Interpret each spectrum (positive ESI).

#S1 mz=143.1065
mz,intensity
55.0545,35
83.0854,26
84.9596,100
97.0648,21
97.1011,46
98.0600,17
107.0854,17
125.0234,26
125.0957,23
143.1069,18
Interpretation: C8H15O2+; most likely C8H14O2 as [M+H]+. No structure assigned. RT = 1.8 min.
Fragment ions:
- 55.0545 C4H7+ (loss of C4H8O2)
- 83.0854 C6H11+ (loss of C2H4O2)
- 97.0648 C6H9O+ (loss of C2H6O)
- 97.1011 C7H13+ (loss of CH2O2)
- 107.0854 C8H11+ (loss of 2 H2O)
- 125.0957 C8H13O+ (loss of H2O)
- 143.1069 C8H15O2+ precursor

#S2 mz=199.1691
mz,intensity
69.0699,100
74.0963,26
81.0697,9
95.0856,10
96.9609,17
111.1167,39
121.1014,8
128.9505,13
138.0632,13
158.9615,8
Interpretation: C12H23O2+; most likely C12H22O2 as [M+H]+. No structure assigned. RT = 1.9 min.
Fragment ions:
- 69.0699 C5H9+
- 81.0697 C6H9+
- 95.0856 C7H11+
- 111.1167 C8H15+ (loss of C4H8O2)
- 121.1014 C9H13+ (loss of C3H10O2)

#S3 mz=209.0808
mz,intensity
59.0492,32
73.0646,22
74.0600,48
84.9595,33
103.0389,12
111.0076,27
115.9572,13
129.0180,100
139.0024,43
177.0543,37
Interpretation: Best ion formula, uncertain: C11H13O4+. RT = 1.9 min.
Candidates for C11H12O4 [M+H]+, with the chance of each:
- Methyl ferulate, COC(=O)C=Cc1ccc(O)c(OC)c1: 0.08
- Sinapaldehyde, COc1cc(C=CC=O)cc(OC)c1O: 0.07
- none of these: 0.85
Fragment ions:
- 59.0492 C3H7O+
- 73.0646 C4H9O+
- 103.0389 C4H7O3+
- 111.0076 C5H3O3+ (loss of C6H10O)
- 129.0180 C5H5O4+ (loss of C6H8)
- 177.0543 C10H9O3+ (loss of CH4O)

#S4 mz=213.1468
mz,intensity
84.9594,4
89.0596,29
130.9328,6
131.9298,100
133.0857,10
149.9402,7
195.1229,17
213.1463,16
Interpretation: The ion is C10H22NaO3+. Another ion of the same compound would help confirm this. Much of the strong signal is not assigned to this ion. RT = 1.9 min

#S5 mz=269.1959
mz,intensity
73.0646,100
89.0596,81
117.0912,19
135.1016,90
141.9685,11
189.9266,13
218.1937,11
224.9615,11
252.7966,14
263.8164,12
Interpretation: C12H29O6+; most likely C6H14O3 as [2M+H]+. No structure assigned. Another ion of the same compound would help confirm this. RT = 1.9 min.
Fragment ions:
- 73.0646 C4H9O+
- 89.0596 C4H9O2+
- 117.0912 C6H13O2+
- 135.1016 C6H15O3+

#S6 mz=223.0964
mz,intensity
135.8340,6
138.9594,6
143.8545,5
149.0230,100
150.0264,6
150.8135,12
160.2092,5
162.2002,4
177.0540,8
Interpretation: Likely Diethyl phthalate, CCOC(=O)c1ccccc1C(=O)OCC or a close isomer (C12H14O4, [M+H]+). RT = 1.9 min.
Candidates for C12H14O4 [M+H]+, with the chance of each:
- Diethyl phthalate, CCOC(=O)c1ccccc1C(=O)OCC: 0.36
- 3,3-diethoxy-2-benzofuran-1-one, CCOC1(OCC)OC(=O)c2ccccc21: 0.06
- ethyl 2-hydroxy-3-propanoylbenzoate, CCOC(=O)c1cccc(C(=O)CC)c1O: 0.04
- none of these: 0.54
Fragment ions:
- 149.0230 C8H5O3+ (loss of C4H10O)
- 177.0540 C10H9O3+ (loss of C2H6O)

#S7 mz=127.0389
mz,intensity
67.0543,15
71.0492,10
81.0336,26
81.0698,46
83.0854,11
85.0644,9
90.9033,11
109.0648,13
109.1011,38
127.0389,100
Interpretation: Best ion formula, uncertain: C6H7O3+. RT = 1.9 min

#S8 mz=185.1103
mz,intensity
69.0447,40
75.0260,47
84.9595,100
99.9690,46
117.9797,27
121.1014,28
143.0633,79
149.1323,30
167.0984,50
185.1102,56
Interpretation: Neutral losses: HCl to 149.1323, C3H6 to 143.0633. Low-mass fragments fit 149.1323 C11H17+, 121.1014 C9H13+, 69.0447 C3H5N2+. No formula scored well. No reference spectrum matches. RT = 1.9 min

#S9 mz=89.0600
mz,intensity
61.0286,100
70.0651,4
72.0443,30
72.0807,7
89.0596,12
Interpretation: C4H9O2+; most likely C4H8O2 as [M+H]+. No structure assigned. RT = 1.9 min.
Candidates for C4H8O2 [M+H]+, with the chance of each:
- Ethyl acetate, CCOC(C)=O: 0.28
- none of these: 0.72
Fragment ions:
- 61.0286 C2H5O2+ (loss of C2H4)
- 89.0596 C4H9O2+ precursor

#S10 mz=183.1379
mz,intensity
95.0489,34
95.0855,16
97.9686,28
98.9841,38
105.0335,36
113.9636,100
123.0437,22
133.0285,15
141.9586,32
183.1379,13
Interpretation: C11H19O2+; most likely C11H18O2 as [M+H]+. No structure assigned. Much of the strong signal is not assigned to this ion. RT = 2.0 min

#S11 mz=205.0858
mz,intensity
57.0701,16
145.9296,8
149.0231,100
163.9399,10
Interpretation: [M+H-H2O]+ of C12H14O4; best candidate, uncertain: Monobutyl phthalate, CCCCOC(=O)c1ccccc1C(=O)O. RT = 2.0 min.
Candidates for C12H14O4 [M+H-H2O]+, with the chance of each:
- Monobutyl phthalate, CCCCOC(=O)c1ccccc1C(=O)O: 0.58
- none of these: 0.42
Fragment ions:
- 57.0701 C4H9+
- 149.0231 C8H5O3+ (loss of C4H8)

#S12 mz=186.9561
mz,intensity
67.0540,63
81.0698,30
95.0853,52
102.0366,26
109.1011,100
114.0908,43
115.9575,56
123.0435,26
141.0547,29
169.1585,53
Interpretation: Reads as inorganic or metal-containing ion. This scan alone may not settle the call. RT = 2.0 min

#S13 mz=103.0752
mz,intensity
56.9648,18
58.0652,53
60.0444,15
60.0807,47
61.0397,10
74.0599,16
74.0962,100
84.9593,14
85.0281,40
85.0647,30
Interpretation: C5H11O2+; most likely C5H10O2 as [M+H]+. No structure assigned. RT = 2.0 min

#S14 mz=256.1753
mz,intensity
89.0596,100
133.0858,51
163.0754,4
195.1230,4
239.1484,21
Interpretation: Likely pentaethylene glycol, OCCOCCOCCOCCOCCO (C10H22O6, [M+NH4]+). Likely class: Organooxygen compounds. RT = 2.0 min.
Candidates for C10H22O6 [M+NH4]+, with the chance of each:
- pentaethylene glycol, OCCOCCOCCOCCOCCO: 0.90
- none of these: 0.10
Fragment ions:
- 89.0596 C4H9O2+ (*CCOCCO)
- 133.0858 C6H13O3+ (*CCOCCOCCO)
- 195.1230 C8H19O5+ (*OCCOCCOCCOCCO)
- 239.1484 C10H23O6+ (loss of NH3)

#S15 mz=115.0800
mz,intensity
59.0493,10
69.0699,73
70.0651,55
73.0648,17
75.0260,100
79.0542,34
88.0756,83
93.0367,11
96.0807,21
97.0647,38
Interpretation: No formula scored well. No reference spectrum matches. RT = 2.0 min

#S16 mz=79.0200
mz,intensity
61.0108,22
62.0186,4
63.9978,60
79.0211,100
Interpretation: The ion is C2H7OS+. RT = 2.0 min.
Candidates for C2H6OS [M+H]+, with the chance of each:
- Dimethyl sulfoxide, C[S+](C)[O-]: 0.15
- 2-Mercaptoethanol, OCCS: 0.07
- methylsulfanyloxymethane, COSC: 0.04
- C=S(C)O: 0.04
- 1-sulfanylethanol, CC(O)S: 0.04
- none of these: 0.66
Fragment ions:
- 61.0108 C2H5S+ (loss of H2O)
- 79.0211 C2H7OS+ precursor

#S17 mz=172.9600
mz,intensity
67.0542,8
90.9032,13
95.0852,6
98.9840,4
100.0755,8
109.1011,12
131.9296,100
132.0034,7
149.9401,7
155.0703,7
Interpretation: Reads as inorganic or metal-containing ion. RT = 2.0 min

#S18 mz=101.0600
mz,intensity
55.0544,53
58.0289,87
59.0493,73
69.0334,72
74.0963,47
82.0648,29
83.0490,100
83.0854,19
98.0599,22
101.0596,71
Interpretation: The ion is C5H9O2+. This scan alone may not settle the call. RT = 2.0 min.
Fragment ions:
- 55.0544 C4H7+ (loss of CH2O2)
- 59.0493 C3H7O+ (loss of C2H2O)
- 69.0334 C4H5O+ (loss of CH4O)
- 83.0490 C5H7O+ (loss of H2O)
- 101.0596 C5H9O2+ precursor

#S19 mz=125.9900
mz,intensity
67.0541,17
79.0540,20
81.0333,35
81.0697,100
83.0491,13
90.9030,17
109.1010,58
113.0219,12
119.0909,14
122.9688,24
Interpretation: No formula scored well. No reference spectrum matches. RT = 2.0 min

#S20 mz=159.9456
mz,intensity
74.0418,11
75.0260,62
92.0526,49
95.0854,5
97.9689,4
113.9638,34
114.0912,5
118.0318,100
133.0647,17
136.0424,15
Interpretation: Reads as inorganic or metal-containing ion. RT = 2.1 min

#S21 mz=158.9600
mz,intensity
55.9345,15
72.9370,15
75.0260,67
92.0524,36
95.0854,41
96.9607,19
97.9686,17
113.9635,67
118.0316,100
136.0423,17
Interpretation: Reads as inorganic or metal-containing ion. This scan alone may not settle the call. RT = 2.1 min

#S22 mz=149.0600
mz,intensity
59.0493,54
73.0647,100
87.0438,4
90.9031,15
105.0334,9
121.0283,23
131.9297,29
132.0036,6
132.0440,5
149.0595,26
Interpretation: The ion is C9H9O2+. RT = 2.1 min

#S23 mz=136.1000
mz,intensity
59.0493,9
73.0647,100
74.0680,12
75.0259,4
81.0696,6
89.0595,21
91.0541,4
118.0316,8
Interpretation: No formula scored well. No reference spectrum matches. RT = 2.1 min

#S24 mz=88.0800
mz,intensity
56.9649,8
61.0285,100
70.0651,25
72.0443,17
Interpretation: No formula scored well. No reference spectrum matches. RT = 2.1 min

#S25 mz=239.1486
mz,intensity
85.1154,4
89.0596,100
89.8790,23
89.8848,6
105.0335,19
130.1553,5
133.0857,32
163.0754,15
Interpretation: [M+H]+ of C10H22O6; best candidate, uncertain: pentaethylene glycol, OCCOCCOCCOCCOCCO. This scan alone may not settle the call. RT = 2.1 min.
Candidates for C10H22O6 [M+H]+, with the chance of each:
- pentaethylene glycol, OCCOCCOCCOCCOCCO: 0.59
- none of these: 0.41
Fragment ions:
- 89.0596 C4H9O2+
- 105.0335 C7H5O+
- 133.0857 C6H13O3+

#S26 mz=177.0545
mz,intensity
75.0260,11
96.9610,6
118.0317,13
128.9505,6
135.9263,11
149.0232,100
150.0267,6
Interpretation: Likely Monoethyl phthalate, CCOC(=O)c1ccccc1C(=O)O or a close isomer (C10H10O4, [M+H-H2O]+). RT = 2.2 min.
Candidates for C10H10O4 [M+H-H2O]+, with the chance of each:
- Monoethyl phthalate, CCOC(=O)c1ccccc1C(=O)O: 0.35
- none of these: 0.65
Fragment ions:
- 149.0232 C8H5O3+ (loss of C2H4)

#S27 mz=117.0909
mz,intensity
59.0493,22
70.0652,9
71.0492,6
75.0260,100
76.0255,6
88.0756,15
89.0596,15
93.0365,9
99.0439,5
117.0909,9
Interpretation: The ion is C6H13O2+. This scan alone may not settle the call. Much of the strong signal is not assigned to this ion. RT = 2.2 min

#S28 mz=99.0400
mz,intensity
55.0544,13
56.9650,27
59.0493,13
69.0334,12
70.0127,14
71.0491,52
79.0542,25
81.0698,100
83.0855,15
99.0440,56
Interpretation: Low-mass fragments fit 59.0493 C3H7O+. No formula scored well. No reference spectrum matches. RT = 2.2 min

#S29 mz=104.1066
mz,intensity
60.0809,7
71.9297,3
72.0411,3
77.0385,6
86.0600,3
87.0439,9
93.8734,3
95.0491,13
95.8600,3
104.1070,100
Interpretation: The ion is C5H14NO+. This scan alone may not settle the call. RT = 2.2 min

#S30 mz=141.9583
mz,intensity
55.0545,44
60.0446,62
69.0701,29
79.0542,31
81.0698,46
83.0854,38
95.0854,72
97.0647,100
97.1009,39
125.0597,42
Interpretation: Likely iron adduct ion: FeC3H4NO2+. This scan alone may not settle the call. RT = 2.2 min

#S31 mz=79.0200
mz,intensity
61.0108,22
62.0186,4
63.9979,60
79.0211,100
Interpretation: The ion is C2H7OS+. RT = 2.2 min.
Candidates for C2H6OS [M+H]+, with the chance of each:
- Dimethyl sulfoxide, C[S+](C)[O-]: 0.15
- 2-Mercaptoethanol, OCCS: 0.07
- methylsulfanyloxymethane, COSC: 0.04
- C=S(C)O: 0.04
- 1-sulfanylethanol, CC(O)S: 0.04
- none of these: 0.66
Fragment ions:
- 61.0108 C2H5S+ (loss of H2O)
- 79.0211 C2H7OS+ precursor

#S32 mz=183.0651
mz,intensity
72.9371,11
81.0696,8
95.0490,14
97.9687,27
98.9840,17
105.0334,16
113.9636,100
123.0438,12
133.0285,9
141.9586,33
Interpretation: C9H11O4+; most likely C9H10O4 as [M+H]+. No structure assigned. Much of the strong signal is not assigned to this ion. RT = 2.2 min

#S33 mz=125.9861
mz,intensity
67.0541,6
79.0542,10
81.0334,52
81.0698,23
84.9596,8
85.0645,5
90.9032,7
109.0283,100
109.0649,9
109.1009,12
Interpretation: No formula scored well. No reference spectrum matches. RT = 2.2 min

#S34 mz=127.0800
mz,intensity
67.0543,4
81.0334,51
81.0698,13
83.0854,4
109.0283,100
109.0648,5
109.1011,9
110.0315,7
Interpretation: No formula scored well. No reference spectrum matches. RT = 2.2 min

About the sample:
The study covers: Bacteria, Fungi
Instrument: Q Exactive Plus
Extract: 50% methanol soak
Material: wood shavings extract
Method: reverse phase LC-MS/MS, Q Exactive Plus
Project: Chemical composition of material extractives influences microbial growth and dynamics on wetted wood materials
Tags: metabolomics, built environment, wood
Accession: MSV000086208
